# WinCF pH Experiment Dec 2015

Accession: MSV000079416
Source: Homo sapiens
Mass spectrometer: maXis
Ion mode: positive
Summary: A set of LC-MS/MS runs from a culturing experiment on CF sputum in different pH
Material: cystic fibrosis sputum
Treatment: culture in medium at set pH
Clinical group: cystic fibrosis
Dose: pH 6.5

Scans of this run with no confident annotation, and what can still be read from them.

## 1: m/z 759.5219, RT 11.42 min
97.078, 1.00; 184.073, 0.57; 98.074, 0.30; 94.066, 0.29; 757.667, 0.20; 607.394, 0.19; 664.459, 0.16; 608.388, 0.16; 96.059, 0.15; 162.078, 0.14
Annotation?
Best ion formula, uncertain: C40H76N2O9P+.

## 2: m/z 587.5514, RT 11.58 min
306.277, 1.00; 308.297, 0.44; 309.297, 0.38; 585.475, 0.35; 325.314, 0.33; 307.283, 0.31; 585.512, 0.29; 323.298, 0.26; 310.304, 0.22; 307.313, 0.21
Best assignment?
Best ion formula, uncertain: C38H71N2O2+. A better scan would help confirm this. Much of the strong signal is not assigned to this ion.

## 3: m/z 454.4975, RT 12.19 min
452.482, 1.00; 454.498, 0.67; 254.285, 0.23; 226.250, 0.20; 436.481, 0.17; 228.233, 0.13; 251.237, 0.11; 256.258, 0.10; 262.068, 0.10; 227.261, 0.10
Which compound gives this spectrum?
Best ion formula, uncertain: C30H64NO+. A better scan would help confirm this.

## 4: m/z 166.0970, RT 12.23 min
124.087, 1.00 [C6H10N3+ (C2H2O lost)]; 107.061, 0.27; 109.078, 0.18; 166.096, 0.09 [precursor]; 131.066, 0.08; 95.060, 0.08 [C5H7N2+ (C3H5NO lost)]; 125.087, 0.08; 148.096, 0.07; 96.065, 0.06; 122.083, 0.06
Best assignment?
Best ion formula, uncertain: C8H12N3O+. This spectrum alone may not be enough to confirm it.
Structure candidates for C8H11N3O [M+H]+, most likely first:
- N-(4,6-dimethylpyrimidin-2-yl)acetamide, CC(=O)Nc1nc(C)cc(C)n1 (0.12)
- something else (0.88)

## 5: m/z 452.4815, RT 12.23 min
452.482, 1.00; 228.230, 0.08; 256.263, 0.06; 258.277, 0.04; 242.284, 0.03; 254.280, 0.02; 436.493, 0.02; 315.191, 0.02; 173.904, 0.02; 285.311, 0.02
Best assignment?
Tentative formulas, best first: C30H62NO+, score 0.41. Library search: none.

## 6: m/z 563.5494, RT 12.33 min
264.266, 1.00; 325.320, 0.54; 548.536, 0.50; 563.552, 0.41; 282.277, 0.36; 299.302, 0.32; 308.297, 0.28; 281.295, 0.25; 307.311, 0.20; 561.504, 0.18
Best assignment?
Tentative formulas, best first: C36H71N2O2+, score 0.27. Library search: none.

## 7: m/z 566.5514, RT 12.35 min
264.267, 1.00 [C18H34N+]; 265.269, 0.23; 282.278, 0.21 [C18H36NO+]; 564.515, 0.20; 252.267, 0.10 [C17H34N+]; 309.298, 0.08; 308.292, 0.07 [C20H38NO+]; 283.283, 0.06; 299.304, 0.06; 325.322, 0.06
What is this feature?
Tentatively the lipid Cer 36:1;O2 (C36H71NO3, [M+H]+). A better scan would help confirm this.

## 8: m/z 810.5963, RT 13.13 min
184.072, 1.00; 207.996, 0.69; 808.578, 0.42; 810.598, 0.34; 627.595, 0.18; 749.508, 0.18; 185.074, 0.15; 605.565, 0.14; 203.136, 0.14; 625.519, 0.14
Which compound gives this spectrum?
C46H85NO8P+; most likely C46H84NO8P as [M+H]+. No structure assigned.

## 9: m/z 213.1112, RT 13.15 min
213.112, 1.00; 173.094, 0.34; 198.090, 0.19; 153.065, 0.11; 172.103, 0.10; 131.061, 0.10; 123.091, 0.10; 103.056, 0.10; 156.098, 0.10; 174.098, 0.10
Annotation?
Likely Cc1cc2ncccc2c2nc(N)n(C)c12 (C12H12N4, [M+H]+).
